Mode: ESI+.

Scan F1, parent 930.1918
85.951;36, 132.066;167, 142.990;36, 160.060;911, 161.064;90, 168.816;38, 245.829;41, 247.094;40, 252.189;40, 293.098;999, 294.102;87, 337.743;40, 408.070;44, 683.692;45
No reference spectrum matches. No confident formula. Fragments with one fitting formula: 160.060 C6H10NO4+, 132.066 C5H10NO3+. tR 91 s.

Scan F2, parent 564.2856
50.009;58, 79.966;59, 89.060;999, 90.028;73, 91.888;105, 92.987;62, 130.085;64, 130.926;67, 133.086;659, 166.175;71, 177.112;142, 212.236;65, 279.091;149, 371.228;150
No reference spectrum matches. No confident formula. Fragments with one fitting formula: 133.086 C6H13O3+, 89.060 C4H9O2+. Possible markers: 133.086 (polyethylene glycol unit), 89.060 (polyethylene glycol unit). tR 138 s.

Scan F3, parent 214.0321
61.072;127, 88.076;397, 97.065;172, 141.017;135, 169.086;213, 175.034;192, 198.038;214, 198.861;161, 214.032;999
The ion is C6H9NNaO6+. Another ion of the same compound would help confirm this. tR 138 s.

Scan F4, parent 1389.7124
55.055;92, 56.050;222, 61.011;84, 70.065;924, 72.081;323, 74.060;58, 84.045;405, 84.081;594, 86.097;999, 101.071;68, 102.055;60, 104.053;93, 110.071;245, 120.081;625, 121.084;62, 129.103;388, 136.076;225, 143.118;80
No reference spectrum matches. No confident formula. Fragments with one fitting formula: 143.118 C7H15N2O+, 136.076 C8H10NO+, 129.103 C6H13N2O+, 120.081 C8H10N+, 110.071 C5H8N3+, 102.055 C4H8NO2+, 101.071 C4H9N2O+, 86.097 C5H12N+, 84.081 C5H10N+, 84.045 C4H6NO+, 74.060 C3H8NO+, 72.081 C4H10N+, 70.065 C4H8N+, 56.050 C3H6N+, 55.055 C4H7+. Possible markers: 136.076 (tyrosine immonium), 120.081 (phenylalanine immonium), 110.071 (histidine immonium). tR 222 s.

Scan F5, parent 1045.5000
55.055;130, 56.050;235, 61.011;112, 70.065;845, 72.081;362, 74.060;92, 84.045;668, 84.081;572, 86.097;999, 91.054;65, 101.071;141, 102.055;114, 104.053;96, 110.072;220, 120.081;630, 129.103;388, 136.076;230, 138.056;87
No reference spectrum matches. No confident formula. Fragments with one fitting formula: 138.056 C7H8NO2+, 136.076 C8H10NO+, 129.103 C6H13N2O+, 120.081 C8H10N+, 110.072 C5H8N3+, 102.055 C4H8NO2+, 101.071 C4H9N2O+, 91.054 C7H7+, 86.097 C5H12N+, 84.081 C5H10N+, 84.045 C4H6NO+, 74.060 C3H8NO+, 72.081 C4H10N+, 70.065 C4H8N+, 56.050 C3H6N+, 55.055 C4H7+. Possible markers: 136.076 (tyrosine immonium), 120.081 (phenylalanine immonium), 110.072 (histidine immonium). tR 224 s.

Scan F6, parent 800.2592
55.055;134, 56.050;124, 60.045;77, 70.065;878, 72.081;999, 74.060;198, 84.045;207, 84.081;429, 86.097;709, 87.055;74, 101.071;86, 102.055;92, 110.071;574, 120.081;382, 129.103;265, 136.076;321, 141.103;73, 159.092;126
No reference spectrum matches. No confident formula. Fragments with one fitting formula: 159.092 C10H11N2+, 141.103 C7H13N2O+, 136.076 C8H10NO+, 129.103 C6H13N2O+, 120.081 C8H10N+, 110.071 C5H8N3+, 102.055 C4H8NO2+, 101.071 C4H9N2O+, 87.055 C3H7N2O+, 86.097 C5H12N+, 84.081 C5H10N+, 84.045 C4H6NO+, 74.060 C3H8NO+, 72.081 C4H10N+, 70.065 C4H8N+, 60.045 C2H6NO+, 56.050 C3H6N+, 55.055 C4H7+. Possible markers: 136.076 (tyrosine immonium), 120.081 (phenylalanine immonium), 110.071 (histidine immonium). tR 232 s.

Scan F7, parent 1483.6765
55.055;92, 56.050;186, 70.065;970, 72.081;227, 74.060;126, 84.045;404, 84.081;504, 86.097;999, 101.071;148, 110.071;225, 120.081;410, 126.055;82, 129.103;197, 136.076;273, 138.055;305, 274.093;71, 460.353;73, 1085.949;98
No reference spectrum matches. No confident formula. Fragments with one fitting formula: 138.055 C7H8NO2+, 136.076 C8H10NO+, 129.103 C6H13N2O+, 126.055 C6H8NO2+, 120.081 C8H10N+, 110.071 C5H8N3+, 101.071 C4H9N2O+, 86.097 C5H12N+, 84.081 C5H10N+, 84.045 C4H6NO+, 74.060 C3H8NO+, 72.081 C4H10N+, 70.065 C4H8N+, 56.050 C3H6N+, 55.055 C4H7+. Possible markers: 136.076 (tyrosine immonium), 120.081 (phenylalanine immonium), 110.071 (histidine immonium). tR 235 s.

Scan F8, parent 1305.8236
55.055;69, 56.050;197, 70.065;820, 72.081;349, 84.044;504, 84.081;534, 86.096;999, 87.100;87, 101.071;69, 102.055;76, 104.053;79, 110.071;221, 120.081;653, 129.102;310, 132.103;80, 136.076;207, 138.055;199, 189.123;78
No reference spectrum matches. No confident formula. Fragments with one fitting formula: 138.055 C7H8NO2+, 136.076 C8H10NO+, 129.102 C6H13N2O+, 120.081 C8H10N+, 110.071 C5H8N3+, 102.055 C4H8NO2+, 101.071 C4H9N2O+, 86.096 C5H12N+, 84.081 C5H10N+, 84.044 C4H6NO+, 72.081 C4H10N+, 70.065 C4H8N+, 56.050 C3H6N+, 55.055 C4H7+. Possible markers: 136.076 (tyrosine immonium), 120.081 (phenylalanine immonium), 110.071 (histidine immonium). tR 242 s.

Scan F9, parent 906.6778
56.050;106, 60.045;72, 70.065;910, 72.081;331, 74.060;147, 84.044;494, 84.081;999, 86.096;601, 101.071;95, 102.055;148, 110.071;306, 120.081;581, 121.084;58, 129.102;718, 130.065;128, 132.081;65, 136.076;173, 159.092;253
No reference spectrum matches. No confident formula. Fragments with one fitting formula: 159.092 C10H11N2+, 136.076 C8H10NO+, 132.081 C9H10N+, 130.065 C9H8N+, 129.102 C6H13N2O+, 120.081 C8H10N+, 110.071 C5H8N3+, 102.055 C4H8NO2+, 101.071 C4H9N2O+, 86.096 C5H12N+, 84.081 C5H10N+, 84.044 C4H6NO+, 74.060 C3H8NO+, 72.081 C4H10N+, 70.065 C4H8N+, 60.045 C2H6NO+, 56.050 C3H6N+. Possible markers: 159.092 (tryptophan immonium), 136.076 (tyrosine immonium), 120.081 (phenylalanine immonium). tR 257 s.

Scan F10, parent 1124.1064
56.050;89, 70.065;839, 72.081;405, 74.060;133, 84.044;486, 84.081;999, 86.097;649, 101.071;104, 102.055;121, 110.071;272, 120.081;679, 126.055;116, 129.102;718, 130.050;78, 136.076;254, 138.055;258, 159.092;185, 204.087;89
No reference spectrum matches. No confident formula. Fragments with one fitting formula: 159.092 C10H11N2+, 138.055 C7H8NO2+, 136.076 C8H10NO+, 130.050 C5H8NO3+, 129.102 C6H13N2O+, 126.055 C6H8NO2+, 120.081 C8H10N+, 110.071 C5H8N3+, 102.055 C4H8NO2+, 101.071 C4H9N2O+, 86.097 C5H12N+, 84.081 C5H10N+, 84.044 C4H6NO+, 74.060 C3H8NO+, 72.081 C4H10N+, 70.065 C4H8N+, 56.050 C3H6N+. Possible markers: 159.092 (tryptophan immonium), 136.076 (tyrosine immonium), 120.081 (phenylalanine immonium). tR 257 s.

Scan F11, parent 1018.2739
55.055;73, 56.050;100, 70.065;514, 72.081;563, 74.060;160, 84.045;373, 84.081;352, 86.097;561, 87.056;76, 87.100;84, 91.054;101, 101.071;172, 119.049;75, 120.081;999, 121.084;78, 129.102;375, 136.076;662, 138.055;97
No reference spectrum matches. No confident formula. Fragments with one fitting formula: 138.055 C7H8NO2+, 136.076 C8H10NO+, 129.102 C6H13N2O+, 120.081 C8H10N+, 101.071 C4H9N2O+, 91.054 C7H7+, 87.056 C3H7N2O+, 86.097 C5H12N+, 84.081 C5H10N+, 84.045 C4H6NO+, 74.060 C3H8NO+, 72.081 C4H10N+, 70.065 C4H8N+, 56.050 C3H6N+, 55.055 C4H7+. Possible markers: 136.076 (tyrosine immonium), 120.081 (phenylalanine immonium), 86.097 (leucine or isoleucine immonium). tR 276 s.

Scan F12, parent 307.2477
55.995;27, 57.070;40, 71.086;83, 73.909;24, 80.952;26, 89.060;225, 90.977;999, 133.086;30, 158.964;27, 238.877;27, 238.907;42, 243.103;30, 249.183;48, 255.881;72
Tentative composition C16H35O5+. Another ion of the same compound would help confirm this. Much of the strong signal is not assigned to this ion. tR 280 s.

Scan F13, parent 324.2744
57.070;186 C4H9+, 69.070;85 C5H9+, 71.086;421 C5H11+, 73.975;80, 89.060;999 C4H9O2+, 90.977;293, 91.888;88, 133.086;282 C6H13O3+, 177.112;96 C8H17O4+, 184.889;114, 195.123;283 C8H19O5+, 207.102;76, 219.931;83, 243.885;130, 253.288;79, 261.895;79, 307.188;87, 307.248;344 C16H35O5+
C16H38NO5+; most likely C16H34O5 as [M+NH4]+. No structure assigned. Class: Organooxygen compounds. tR 281 s.
Possible structures for C16H34O5 [M+NH4]+ (probability): CCCCCCCCOCCOCCOCCOCCO (0.47) | not listed (0.53)

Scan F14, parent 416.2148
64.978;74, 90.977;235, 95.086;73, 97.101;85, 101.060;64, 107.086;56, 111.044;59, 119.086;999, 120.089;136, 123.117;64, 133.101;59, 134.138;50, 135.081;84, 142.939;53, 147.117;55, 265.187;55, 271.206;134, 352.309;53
C24H31O6+; most likely C24H30O6 as [M+H]+. No structure assigned. What was isolated is the M+1 isotope of that ion. tR 287 s.

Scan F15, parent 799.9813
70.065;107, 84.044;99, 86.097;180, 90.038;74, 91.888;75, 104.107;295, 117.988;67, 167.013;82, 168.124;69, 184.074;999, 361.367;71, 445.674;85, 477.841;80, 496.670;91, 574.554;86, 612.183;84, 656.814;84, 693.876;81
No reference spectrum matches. No confident formula. Fragments with one fitting formula: 104.107 C5H14NO+, 86.097 C5H12N+, 84.044 C4H6NO+, 70.065 C4H8N+. Possible markers: 104.107 (choline). tR 314 s.

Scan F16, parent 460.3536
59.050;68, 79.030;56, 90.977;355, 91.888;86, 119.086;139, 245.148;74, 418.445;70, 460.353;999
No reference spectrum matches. No confident formula. Fragments with one fitting formula: 119.086 C9H11+, 59.050 C3H7O+. tR 343 s.

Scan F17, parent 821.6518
57.902;38, 78.935;38, 86.097;602 C5H12N+, 125.000;47, 146.194;35, 146.982;416 C2H5NaO4P+, 154.856;35, 184.074;999, 185.078;42, 284.803;39, 285.210;39, 371.208;44 C16H33N2NaO4P+, 407.357;38, 439.034;43, 452.246;38, 458.785;43, 555.256;44, 647.357;46
Tentative composition C46H91N2NaO6P+. This spectrum alone may not be enough to confirm it. tR 398 s.

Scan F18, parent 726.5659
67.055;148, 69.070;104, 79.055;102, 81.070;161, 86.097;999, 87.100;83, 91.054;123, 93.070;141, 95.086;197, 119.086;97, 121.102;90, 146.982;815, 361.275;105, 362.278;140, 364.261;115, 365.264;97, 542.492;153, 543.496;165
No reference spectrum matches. No confident formula. Fragments with one fitting formula: 121.102 C9H13+, 119.086 C9H11+, 95.086 C7H11+, 93.070 C7H9+, 91.054 C7H7+, 86.097 C5H12N+, 81.070 C6H9+, 79.055 C6H7+, 69.070 C5H9+, 67.055 C5H7+. Possible markers: 86.097 (leucine or isoleucine immonium). tR 411 s.

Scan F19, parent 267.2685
55.055;181 C4H7+, 57.070;677 C4H9+, 67.055;161 C5H7+, 69.070;288 C5H9+, 71.086;480 C5H11+, 81.070;422 C6H9+, 83.086;252 C6H11+, 85.101;250 C6H13+, 90.977;999, 95.086;549 C7H11+, 97.101;187 C7H13+, 109.101;165 C8H13+, 115.075;73, 120.056;71, 123.117;80 C9H15+, 132.988;149, 158.964;118, 226.253;99
The ion is C18H35O+. Class: Fatty Acyls. tR 491 s.

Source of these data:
Organism: Homo sapiens
Instrument: Q Exactive
Study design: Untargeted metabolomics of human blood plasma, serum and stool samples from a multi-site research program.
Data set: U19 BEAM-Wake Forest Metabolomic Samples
